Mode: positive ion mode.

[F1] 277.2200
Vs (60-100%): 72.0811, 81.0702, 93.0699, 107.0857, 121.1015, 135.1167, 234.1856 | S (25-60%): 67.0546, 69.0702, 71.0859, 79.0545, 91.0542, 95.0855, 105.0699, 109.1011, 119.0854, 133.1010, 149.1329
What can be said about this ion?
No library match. Formula: undetermined. By mass alone: 72.0811 C4H10N+, 71.0859 C5H11+, 69.0702 C5H9+, 67.0546 C5H7+. RT = 219 s

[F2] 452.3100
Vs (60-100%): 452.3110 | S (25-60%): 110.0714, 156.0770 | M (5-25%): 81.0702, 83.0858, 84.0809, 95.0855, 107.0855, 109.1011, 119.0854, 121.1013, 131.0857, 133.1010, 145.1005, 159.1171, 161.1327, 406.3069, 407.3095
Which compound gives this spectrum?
Ion formula probably C24H42N3O5+. This scan alone may not settle the call. RT = 215 s

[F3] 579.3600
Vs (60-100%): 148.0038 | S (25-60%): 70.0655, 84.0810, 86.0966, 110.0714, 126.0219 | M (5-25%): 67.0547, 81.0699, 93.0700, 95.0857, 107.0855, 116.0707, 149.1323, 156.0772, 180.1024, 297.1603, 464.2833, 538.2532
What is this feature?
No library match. Candidate ion formulas, none certain: C38H47N2O3+, score 0.09. By mass alone: 107.0855 C8H11+, 95.0857 C7H11+, 86.0966 C5H12N+, 84.0810 C5H10N+, 70.0655 C4H8N+. RT = 211 s

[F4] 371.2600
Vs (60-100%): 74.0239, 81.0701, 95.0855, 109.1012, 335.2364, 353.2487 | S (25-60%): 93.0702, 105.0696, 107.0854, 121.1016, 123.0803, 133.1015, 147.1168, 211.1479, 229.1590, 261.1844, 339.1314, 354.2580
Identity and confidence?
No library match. Formula: undetermined. Neutral losses: H2O to 353.2487. By mass alone: 133.1015 C10H13+, 109.1012 C8H13+, 95.0855 C7H11+, 81.0701 C6H9+, 74.0239 C2H4NO2+. RT = 211 s

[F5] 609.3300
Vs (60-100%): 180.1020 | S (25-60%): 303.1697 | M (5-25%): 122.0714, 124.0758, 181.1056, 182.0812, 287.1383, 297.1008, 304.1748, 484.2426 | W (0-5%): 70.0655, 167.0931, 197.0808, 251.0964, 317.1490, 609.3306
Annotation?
Ion formula probably C33H45N4O7+. RT = 219 s

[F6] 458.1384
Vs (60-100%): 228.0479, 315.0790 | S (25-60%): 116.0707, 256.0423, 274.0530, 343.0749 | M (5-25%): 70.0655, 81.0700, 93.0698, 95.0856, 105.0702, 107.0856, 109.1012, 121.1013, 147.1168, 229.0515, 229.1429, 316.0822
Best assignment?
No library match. Candidate ion formulas, none certain: C22H24N3O6S+, score 0.16. By mass alone: 147.1168 C11H15+, 116.0707 C5H10NO2+, 95.0856 C7H11+, 81.0700 C6H9+, 70.0655 C4H8N+. RT = 217 s

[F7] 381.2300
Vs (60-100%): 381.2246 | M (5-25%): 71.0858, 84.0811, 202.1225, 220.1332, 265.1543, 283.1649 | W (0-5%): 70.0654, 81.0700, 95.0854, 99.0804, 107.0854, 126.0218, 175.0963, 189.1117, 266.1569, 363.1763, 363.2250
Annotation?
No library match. Formula: undetermined. By mass alone: 107.0854 C8H11+, 84.0811 C5H10N+, 81.0700 C6H9+, 71.0858 C5H11+, 70.0654 C4H8N+. RT = 216 s

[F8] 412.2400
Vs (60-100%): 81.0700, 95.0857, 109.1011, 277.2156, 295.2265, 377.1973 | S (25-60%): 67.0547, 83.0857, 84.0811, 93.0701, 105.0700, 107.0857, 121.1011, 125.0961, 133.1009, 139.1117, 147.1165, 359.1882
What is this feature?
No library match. Formula: undetermined. By mass alone: 109.1011 C8H13+, 107.0857 C8H11+, 95.0857 C7H11+, 84.0811 C5H10N+, 81.0700 C6H9+. RT = 216 s

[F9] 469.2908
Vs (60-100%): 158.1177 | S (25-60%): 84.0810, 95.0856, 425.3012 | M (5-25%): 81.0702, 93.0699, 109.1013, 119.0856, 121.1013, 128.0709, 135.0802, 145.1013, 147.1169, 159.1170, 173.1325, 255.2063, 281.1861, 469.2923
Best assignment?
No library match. Candidate ion formulas, none certain: C24H41N2O7+, score 0.21. Neutral losses: CO2 to 425.3012. By mass alone: 173.1325 C13H17+, 159.1170 C12H15+, 147.1169 C11H15+, 95.0856 C7H11+, 84.0810 C5H10N+. RT = 219 s

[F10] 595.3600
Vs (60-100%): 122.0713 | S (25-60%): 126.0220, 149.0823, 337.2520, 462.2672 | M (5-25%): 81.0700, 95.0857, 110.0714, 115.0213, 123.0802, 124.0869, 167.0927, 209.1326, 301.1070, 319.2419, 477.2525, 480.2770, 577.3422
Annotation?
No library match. Formula: undetermined. By mass alone: 95.0857 C7H11+, 81.0700 C6H9+. RT = 218 s

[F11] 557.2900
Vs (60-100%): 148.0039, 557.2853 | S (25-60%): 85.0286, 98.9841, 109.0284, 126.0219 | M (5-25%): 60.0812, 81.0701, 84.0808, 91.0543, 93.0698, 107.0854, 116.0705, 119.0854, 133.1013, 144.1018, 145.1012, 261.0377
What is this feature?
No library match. Formula: undetermined. By mass alone: 119.0854 C9H11+, 116.0705 C5H10NO2+, 107.0854 C8H11+, 85.0286 C4H5O2+, 60.0812 C3H10N+. RT = 211 s

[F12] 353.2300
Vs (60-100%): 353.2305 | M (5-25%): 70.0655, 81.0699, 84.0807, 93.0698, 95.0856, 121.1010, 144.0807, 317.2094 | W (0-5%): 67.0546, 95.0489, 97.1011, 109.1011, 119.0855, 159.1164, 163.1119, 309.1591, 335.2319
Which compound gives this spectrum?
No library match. Formula: undetermined. Neutral losses: 2 H2O to 317.2094. By mass alone: 144.0807 C10H10N+, 95.0856 C7H11+, 93.0698 C7H9+, 84.0807 C5H10N+, 70.0655 C4H8N+. RT = 213 s

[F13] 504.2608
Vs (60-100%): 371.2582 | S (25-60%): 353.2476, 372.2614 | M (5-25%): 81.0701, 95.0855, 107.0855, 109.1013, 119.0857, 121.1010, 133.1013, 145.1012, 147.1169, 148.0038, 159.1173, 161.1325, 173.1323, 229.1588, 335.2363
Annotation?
The ion is C24H42NO8S+. Likely class: Steroids and steroid derivatives. RT = 210 s

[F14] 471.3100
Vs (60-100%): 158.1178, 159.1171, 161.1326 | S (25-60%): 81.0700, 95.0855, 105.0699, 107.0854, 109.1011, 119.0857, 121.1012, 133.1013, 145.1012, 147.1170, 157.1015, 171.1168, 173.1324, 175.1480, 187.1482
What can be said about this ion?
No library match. Formula: undetermined. By mass alone: 161.1326 C12H17+, 159.1171 C12H15+, 133.1013 C10H13+, 119.0857 C9H11+, 95.0855 C7H11+. RT = 214 s

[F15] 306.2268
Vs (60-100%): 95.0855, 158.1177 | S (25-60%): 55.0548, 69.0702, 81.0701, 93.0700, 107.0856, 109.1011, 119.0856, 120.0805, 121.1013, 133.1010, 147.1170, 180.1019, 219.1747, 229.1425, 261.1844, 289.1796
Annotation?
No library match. Candidate ion formulas, none certain: C15H32NO5+, score 0.48. By mass alone: 109.1011 C8H13+, 107.0856 C8H11+, 95.0855 C7H11+, 93.0700 C7H9+, 81.0701 C6H9+. RT = 210 s

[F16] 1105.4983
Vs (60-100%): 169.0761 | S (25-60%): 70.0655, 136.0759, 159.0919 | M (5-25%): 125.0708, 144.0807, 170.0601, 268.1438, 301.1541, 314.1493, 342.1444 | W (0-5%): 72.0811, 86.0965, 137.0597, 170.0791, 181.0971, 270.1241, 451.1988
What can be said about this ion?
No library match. Formula: undetermined. By mass alone: 144.0807 C10H10N+, 70.0655 C4H8N+. RT = 219 s

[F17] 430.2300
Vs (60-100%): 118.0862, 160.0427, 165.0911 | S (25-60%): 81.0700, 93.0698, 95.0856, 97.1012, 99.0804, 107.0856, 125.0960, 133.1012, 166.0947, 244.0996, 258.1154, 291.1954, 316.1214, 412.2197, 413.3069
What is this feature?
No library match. Formula: undetermined. Neutral losses: H2O to 412.2197. By mass alone: 133.1012 C10H13+, 118.0862 C5H12NO2+, 107.0856 C8H11+, 95.0856 C7H11+, 81.0700 C6H9+. RT = 212 s

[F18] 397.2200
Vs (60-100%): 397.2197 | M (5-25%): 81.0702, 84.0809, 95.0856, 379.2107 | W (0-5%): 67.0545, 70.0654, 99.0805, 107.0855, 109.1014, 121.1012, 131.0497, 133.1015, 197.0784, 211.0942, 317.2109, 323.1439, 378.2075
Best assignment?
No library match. Formula: undetermined. Neutral losses: H2O to 379.2107. By mass alone: 95.0856 C7H11+, 84.0809 C5H10N+, 81.0702 C6H9+, 70.0654 C4H8N+, 67.0545 C5H7+. RT = 210 s

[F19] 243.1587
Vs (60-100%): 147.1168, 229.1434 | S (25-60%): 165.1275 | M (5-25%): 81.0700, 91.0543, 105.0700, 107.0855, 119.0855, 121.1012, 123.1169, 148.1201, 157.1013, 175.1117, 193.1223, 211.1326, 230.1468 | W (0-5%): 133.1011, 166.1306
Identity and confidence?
A weak lead: FA 12:2;O2 methyl ester, C13H22O4, [M+H]+. RT = 210 s

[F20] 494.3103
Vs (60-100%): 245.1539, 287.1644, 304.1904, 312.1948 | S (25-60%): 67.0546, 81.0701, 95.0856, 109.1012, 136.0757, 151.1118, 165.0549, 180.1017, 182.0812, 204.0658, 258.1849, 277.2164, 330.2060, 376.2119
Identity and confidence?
C27H44NO7+; most likely C27H43NO7 as [M+H]+. No structure assigned. This scan alone may not settle the call. RT = 213 s

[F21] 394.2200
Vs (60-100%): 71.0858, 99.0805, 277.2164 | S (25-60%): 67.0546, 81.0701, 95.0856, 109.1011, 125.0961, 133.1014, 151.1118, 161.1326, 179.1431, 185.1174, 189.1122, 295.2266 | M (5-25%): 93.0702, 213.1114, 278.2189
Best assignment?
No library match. Candidate ion formulas, none certain: C21H32NO6+, score 0.25. By mass alone: 161.1326 C12H17+, 133.1014 C10H13+, 95.0856 C7H11+, 81.0701 C6H9+, 71.0858 C5H11+. RT = 218 s

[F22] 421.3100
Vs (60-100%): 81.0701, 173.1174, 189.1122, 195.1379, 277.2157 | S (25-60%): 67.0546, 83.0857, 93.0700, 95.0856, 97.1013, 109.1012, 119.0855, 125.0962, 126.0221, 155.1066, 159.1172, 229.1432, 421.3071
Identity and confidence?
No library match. Formula: undetermined. By mass alone: 109.1012 C8H13+, 97.1013 C7H13+, 95.0856 C7H11+, 81.0701 C6H9+, 67.0546 C5H7+. RT = 217 s

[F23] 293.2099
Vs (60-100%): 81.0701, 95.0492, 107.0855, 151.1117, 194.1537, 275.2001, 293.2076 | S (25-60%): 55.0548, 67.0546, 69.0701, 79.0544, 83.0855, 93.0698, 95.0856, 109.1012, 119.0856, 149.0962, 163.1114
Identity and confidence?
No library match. Formula: undetermined. Neutral losses: H2O to 275.2001. By mass alone: 107.0855 C8H11+, 95.0856 C7H11+, 93.0698 C7H9+, 81.0701 C6H9+, 67.0546 C5H7+. RT = 211 s

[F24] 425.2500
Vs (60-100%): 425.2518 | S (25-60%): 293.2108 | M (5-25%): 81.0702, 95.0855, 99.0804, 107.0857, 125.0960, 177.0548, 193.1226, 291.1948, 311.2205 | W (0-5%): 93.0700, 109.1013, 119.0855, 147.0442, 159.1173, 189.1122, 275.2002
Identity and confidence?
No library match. Formula: undetermined. By mass alone: 109.1013 C8H13+, 107.0857 C8H11+, 95.0855 C7H11+, 93.0700 C7H9+, 81.0702 C6H9+. RT = 209 s

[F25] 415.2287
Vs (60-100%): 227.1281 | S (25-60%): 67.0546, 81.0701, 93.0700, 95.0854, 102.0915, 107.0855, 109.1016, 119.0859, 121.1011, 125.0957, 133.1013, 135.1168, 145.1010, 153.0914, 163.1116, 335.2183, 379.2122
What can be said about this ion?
Ion formula probably C19H36NaO8+. This ion alone may not settle the call. RT = 217 s

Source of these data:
Source: Mus musculus
MS platform: Q Exactive
Preparation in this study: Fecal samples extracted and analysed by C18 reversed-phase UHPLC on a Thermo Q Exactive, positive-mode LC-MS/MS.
This injection: medium: regular chow diet; treatment: sleep disruption; method: C18 RP UHPLC, Q Exactive, positive mode; material: feces; time: before sleep disruption; strain: C57BL/6N; latitude and longitude as deposited: 42.06 N, 87.67 W
Dataset: ONR MouseStudy
